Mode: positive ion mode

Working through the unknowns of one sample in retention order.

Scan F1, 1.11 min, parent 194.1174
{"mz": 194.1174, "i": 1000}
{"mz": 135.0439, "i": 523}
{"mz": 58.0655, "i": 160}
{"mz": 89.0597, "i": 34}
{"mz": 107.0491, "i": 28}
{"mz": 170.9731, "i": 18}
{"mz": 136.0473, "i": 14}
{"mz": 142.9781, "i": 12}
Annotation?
Tentatively (4-carboxyphenyl)methyl-trimethylazanium, C[N+](C)(C)Cc1ccc(C(=O)O)cc1 (C11H16NO2, [M]+).
Possible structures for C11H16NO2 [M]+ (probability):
(4-carboxyphenyl)methyl-trimethylazanium, C[N+](C)(C)Cc1ccc(C(=O)O)cc1 0.57
(3-carboxyphenyl)methyl-trimethylazanium, C[N+](C)(C)Cc1cccc(C(=O)O)c1 0.06
other 0.37
Peak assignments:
58.0655 = C3H8N+ (loss of C8H8O2)
107.0491 = C7H7O+ (loss of C4H9NO)
135.0439 = C8H7O2+ (loss of C3H9N)
194.1174 = C11H16NO2+ precursor

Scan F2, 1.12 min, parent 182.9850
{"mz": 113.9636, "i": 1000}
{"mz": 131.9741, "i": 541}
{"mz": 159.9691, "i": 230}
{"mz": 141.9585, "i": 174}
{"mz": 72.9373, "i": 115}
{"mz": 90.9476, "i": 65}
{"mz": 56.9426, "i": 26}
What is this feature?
Likely inorganic or metal-containing ion.

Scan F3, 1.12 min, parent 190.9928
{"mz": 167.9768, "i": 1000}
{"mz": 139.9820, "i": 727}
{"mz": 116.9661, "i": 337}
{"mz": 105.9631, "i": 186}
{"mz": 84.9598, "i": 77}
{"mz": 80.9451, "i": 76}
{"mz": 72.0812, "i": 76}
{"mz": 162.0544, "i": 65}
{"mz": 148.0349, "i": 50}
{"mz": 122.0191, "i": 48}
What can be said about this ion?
Likely inorganic or metal-containing ion.

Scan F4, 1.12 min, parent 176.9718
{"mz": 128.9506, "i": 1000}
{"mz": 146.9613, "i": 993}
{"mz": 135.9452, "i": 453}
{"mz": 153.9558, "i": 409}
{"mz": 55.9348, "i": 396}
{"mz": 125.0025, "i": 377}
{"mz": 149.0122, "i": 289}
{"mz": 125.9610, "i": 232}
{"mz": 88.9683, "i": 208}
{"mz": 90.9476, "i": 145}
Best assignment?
Likely inorganic or metal-containing ion.

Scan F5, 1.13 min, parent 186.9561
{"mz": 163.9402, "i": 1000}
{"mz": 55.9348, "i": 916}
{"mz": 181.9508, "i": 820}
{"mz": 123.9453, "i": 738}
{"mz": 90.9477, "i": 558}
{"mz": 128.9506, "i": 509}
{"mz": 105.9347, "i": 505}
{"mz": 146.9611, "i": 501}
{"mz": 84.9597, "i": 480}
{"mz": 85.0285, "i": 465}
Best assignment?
Likely inorganic or metal-containing ion.

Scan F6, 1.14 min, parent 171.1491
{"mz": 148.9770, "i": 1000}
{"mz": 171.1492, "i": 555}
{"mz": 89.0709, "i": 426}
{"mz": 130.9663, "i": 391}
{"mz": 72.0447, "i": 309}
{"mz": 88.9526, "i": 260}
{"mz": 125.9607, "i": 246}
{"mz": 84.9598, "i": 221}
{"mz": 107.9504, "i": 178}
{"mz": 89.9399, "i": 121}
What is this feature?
Best ion formula, uncertain: C9H19N2O+. Much of the strong signal is not assigned to this ion.

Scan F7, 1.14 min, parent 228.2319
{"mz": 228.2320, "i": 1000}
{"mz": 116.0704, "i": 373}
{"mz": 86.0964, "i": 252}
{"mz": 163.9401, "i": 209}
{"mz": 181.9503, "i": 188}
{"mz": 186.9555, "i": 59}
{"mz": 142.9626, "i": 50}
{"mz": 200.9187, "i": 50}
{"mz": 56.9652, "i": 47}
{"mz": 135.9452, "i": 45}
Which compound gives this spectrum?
Best ion formula, uncertain: C14H30NO+. A better scan would help confirm this.

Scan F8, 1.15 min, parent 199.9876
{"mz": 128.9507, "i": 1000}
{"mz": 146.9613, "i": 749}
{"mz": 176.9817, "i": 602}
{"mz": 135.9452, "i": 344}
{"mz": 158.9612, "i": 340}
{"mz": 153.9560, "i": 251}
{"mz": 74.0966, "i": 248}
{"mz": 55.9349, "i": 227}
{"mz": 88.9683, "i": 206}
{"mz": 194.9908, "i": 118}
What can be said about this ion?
Likely inorganic or metal-containing ion.

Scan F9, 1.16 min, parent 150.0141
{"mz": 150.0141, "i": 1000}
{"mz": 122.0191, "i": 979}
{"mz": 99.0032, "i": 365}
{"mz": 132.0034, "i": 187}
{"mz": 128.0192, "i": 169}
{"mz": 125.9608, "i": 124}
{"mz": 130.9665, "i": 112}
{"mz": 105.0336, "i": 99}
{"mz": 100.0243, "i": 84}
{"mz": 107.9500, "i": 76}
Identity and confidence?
Precursor loses H2O to 132.0034, CO to 122.0191.

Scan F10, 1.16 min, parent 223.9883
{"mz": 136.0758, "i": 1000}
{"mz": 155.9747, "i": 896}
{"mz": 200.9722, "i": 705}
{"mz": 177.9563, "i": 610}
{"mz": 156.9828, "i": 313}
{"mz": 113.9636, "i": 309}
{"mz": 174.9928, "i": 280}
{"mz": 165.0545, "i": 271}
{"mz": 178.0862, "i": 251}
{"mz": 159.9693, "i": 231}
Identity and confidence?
Likely inorganic or metal-containing ion.

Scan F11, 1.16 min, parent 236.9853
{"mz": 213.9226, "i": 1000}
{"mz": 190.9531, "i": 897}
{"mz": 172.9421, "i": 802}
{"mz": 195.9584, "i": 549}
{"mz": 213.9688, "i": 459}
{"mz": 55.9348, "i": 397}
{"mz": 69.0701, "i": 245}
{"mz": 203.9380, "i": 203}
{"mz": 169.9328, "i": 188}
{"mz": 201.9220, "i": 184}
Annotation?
Likely inorganic or metal-containing ion.

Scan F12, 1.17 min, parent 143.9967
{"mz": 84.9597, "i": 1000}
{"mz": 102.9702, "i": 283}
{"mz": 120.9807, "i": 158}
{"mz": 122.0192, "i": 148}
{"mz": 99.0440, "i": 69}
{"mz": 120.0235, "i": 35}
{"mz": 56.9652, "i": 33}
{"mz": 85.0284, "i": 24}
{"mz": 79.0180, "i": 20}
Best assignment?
Likely inorganic or metal-containing ion.

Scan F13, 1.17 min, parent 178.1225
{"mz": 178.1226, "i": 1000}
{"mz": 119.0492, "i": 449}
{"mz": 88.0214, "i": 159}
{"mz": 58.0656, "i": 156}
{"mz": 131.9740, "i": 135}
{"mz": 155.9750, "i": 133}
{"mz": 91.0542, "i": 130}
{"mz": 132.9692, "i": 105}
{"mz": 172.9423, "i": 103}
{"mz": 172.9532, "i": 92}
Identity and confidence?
Ion formula C11H16NO+; adduct and structure open.

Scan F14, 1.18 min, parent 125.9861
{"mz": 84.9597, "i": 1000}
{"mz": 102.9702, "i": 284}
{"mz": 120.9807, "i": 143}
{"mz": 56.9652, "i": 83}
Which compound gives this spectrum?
Reads as calcium adduct ion (CaC3H4NO2+).

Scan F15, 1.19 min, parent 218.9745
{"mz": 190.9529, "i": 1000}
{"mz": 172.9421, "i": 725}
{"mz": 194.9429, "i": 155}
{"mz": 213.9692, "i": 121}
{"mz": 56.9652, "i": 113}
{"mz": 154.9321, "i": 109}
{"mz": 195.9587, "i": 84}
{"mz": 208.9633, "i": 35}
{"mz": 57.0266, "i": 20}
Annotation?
Likely inorganic or metal-containing ion.

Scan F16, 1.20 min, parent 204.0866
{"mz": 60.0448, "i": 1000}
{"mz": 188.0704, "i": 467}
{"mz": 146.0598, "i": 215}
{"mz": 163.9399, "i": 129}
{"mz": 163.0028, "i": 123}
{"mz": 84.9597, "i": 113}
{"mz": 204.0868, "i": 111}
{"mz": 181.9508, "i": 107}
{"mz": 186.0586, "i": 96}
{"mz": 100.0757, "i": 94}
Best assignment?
Ion formula C8H14NO5+; adduct and structure open. A better scan would help confirm this. Much of the strong signal is not assigned to this ion.

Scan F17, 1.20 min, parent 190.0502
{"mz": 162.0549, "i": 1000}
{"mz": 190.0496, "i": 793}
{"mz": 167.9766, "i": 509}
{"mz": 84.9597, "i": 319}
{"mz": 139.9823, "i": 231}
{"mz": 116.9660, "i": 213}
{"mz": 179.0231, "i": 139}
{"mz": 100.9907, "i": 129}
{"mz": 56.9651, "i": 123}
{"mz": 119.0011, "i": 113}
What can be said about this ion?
Likely Kynurenic acid, O=C(O)c1cc(=O)c2ccccc2[nH]1 (C10H7NO3, [M+H]+).

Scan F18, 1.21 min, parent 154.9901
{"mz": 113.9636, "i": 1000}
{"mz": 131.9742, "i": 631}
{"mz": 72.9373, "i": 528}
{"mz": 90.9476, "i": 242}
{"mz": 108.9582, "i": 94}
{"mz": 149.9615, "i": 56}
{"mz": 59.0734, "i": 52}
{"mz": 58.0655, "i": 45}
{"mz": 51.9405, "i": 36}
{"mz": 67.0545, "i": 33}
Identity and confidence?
Likely inorganic or metal-containing ion.

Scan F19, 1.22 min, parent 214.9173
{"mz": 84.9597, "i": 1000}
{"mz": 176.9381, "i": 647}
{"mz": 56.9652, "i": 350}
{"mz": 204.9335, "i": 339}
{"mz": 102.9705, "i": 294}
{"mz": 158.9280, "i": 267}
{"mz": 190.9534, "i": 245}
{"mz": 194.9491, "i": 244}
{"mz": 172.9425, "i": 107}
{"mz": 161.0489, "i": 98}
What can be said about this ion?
Likely inorganic or metal-containing ion.

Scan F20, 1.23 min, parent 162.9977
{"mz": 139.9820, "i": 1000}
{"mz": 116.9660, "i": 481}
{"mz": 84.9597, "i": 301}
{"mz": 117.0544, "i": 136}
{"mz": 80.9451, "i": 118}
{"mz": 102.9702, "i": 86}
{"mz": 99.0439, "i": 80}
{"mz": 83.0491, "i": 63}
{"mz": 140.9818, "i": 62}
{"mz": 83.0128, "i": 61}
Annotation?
Likely inorganic or metal-containing ion. A better scan would help confirm this.

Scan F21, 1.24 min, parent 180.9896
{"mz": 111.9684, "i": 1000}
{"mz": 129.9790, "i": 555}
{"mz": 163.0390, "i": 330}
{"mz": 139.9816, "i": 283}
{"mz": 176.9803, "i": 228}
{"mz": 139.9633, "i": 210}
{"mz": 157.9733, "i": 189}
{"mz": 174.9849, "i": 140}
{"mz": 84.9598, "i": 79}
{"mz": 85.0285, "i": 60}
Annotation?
Likely inorganic or metal-containing ion.

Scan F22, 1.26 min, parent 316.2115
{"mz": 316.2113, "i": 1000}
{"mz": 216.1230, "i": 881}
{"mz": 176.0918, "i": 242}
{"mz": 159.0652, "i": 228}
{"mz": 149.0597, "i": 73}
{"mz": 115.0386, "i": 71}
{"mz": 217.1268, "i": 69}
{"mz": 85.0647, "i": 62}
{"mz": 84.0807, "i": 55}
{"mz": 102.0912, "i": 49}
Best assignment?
Tentatively COC(=O)CCC(=O)OCCN1C(C)(C)CC(O)CC1(C)C (C16H29NO5, [M+H]+).
Possible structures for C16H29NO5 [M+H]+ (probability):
COC(=O)CCC(=O)OCCN1C(C)(C)CC(O)CC1(C)C 0.65
C=C(CC(=O)OC)OOCCN1C(C)(C)CC(O)CC1(C)C 0.06
COC(=O)CCC(=O)OCCN1C(C)(C)CCC(O)C1(C)C 0.03
other 0.26
Peak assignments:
84.0807 = C5H10N+
85.0647 = C5H9O+
102.0912 = C5H12NO+
115.0386 = C5H7O3+
149.0597 = C9H9O2+ (loss of C7H21NO3)
159.0652 = C7H11O4+ (loss of C9H19NO)
176.0918 = C7H14NO4+ (loss of C9H16O)
216.1230 = C10H18NO4+ (loss of C6H12O)
316.2113 = C16H30NO5+ precursor

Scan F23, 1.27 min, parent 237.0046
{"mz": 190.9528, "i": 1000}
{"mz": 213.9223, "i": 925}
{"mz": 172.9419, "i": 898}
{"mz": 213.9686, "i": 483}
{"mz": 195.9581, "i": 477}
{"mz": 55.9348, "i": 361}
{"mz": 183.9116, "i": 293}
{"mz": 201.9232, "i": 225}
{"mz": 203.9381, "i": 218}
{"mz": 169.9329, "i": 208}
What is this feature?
Likely inorganic or metal-containing ion.

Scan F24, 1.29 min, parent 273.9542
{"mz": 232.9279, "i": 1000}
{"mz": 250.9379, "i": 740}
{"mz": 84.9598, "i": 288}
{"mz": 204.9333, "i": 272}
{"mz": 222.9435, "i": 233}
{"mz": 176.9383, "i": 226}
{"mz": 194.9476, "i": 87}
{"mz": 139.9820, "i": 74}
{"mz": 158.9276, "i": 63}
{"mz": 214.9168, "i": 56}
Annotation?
Likely inorganic or metal-containing ion.

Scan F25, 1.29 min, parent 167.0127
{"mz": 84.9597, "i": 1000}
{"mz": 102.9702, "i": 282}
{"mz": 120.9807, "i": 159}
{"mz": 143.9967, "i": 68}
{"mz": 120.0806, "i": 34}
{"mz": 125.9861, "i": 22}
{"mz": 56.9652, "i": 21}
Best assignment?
Likely inorganic or metal-containing ion.

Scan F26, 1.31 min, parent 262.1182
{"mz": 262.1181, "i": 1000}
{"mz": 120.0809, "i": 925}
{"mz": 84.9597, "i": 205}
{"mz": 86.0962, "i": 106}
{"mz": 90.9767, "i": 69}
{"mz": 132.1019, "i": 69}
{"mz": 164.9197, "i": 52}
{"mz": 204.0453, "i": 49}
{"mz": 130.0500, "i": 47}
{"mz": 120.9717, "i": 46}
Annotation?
Best ion formula, uncertain: C13H16N3O3+. Likely class: Carboxylic acids and derivatives. A better scan would help confirm this.
Peak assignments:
86.0962 = C5H12N+ (loss of C8H4N2O3)
120.0809 = C8H10N+ (loss of C5H6N2O3)
130.0500 = C5H8NO3+ (loss of C8H8N2)
262.1181 = C13H16N3O3+ precursor

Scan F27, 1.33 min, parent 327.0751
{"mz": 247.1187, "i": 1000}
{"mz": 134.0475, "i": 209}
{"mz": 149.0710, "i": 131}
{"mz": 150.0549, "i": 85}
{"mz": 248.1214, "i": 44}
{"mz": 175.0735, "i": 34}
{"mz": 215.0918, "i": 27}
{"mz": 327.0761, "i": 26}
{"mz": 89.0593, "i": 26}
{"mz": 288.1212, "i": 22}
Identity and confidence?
Best ion formula, uncertain: C12H15N4O5S+.
Peak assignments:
134.0475 = C7H6N2O+•
149.0710 = C8H9N2O+ (loss of C4H6N2O4S)
150.0549 = C8H8NO2+ (loss of C4H7N3O3S)
247.1187 = C12H15N4O2+ (loss of SO3)
327.0761 = C12H15N4O5S+ precursor

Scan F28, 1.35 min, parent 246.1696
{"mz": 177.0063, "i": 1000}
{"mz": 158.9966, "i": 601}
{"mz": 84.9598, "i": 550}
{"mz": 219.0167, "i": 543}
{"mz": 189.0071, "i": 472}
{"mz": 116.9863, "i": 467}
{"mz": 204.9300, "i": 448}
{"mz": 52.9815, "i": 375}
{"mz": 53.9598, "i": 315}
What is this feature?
Best ion formula, uncertain: C12H24NO4+. A better scan would help confirm this. Much of the strong signal is not assigned to this ion.

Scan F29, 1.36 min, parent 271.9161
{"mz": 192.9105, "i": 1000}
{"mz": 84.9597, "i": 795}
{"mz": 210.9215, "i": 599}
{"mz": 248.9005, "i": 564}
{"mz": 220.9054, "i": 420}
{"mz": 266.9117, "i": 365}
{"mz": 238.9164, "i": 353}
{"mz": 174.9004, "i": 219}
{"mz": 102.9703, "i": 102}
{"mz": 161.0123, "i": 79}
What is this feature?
Likely inorganic or metal-containing ion.

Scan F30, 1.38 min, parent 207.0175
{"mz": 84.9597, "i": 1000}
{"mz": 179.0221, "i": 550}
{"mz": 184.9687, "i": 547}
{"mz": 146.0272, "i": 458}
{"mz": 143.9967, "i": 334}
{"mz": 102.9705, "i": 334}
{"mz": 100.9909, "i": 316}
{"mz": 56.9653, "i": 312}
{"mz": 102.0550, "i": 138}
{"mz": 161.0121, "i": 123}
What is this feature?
Reads as calcium adduct ion (CaC5H11O6+).

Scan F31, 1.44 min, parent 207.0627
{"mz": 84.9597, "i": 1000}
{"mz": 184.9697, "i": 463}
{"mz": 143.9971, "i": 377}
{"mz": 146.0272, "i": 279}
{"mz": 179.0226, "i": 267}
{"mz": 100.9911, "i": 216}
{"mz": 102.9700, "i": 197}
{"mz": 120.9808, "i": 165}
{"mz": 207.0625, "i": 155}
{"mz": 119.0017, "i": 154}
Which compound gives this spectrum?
Ion formula C9H12NaO4+; adduct and structure open. This ion alone may not settle the call. Much of the strong signal is not assigned to this ion.

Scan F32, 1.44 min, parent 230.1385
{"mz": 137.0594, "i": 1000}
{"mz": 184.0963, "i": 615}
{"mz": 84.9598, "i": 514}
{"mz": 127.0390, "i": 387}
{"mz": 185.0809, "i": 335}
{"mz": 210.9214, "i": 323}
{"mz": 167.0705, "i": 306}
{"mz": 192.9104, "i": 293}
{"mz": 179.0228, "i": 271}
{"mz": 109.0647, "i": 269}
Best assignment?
Best ion formula, uncertain: C11H20NO4+.
Peak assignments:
109.0647 = C7H9O+ (loss of C4H11NO3)
127.0390 = C6H7O3+ (loss of C5H13NO)
137.0594 = C8H9O2+ (loss of C3H11NO2)
167.0705 = C9H11O3+ (loss of C2H9NO)
184.0963 = C9H14NO3+ (loss of C2H6O)
185.0809 = C9H13O4+ (loss of C2H7N)

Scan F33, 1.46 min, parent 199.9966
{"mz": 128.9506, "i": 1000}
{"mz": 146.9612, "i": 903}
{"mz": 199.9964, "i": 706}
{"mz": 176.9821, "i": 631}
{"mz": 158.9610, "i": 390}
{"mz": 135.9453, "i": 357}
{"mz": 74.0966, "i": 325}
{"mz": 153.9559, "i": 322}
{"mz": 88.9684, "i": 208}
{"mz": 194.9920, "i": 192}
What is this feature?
Likely inorganic or metal-containing ion.

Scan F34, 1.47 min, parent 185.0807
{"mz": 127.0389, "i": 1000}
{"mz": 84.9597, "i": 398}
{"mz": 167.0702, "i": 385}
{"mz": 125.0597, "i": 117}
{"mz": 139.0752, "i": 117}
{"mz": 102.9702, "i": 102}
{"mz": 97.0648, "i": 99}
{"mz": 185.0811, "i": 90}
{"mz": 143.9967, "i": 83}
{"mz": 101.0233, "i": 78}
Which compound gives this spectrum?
Ion C9H13O4+, likely [M+H]+ of C9H12O4; structure open.
Peak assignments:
97.0648 = C6H9O+ (loss of C3H4O3)
101.0233 = C4H5O3+ (loss of C5H8O)
125.0597 = C7H9O2+ (loss of C2H4O2)
127.0389 = C6H7O3+ (loss of C3H6O)
139.0752 = C8H11O2+ (loss of CH2O2)
167.0702 = C9H11O3+ (loss of H2O)
185.0811 = C9H13O4+ precursor
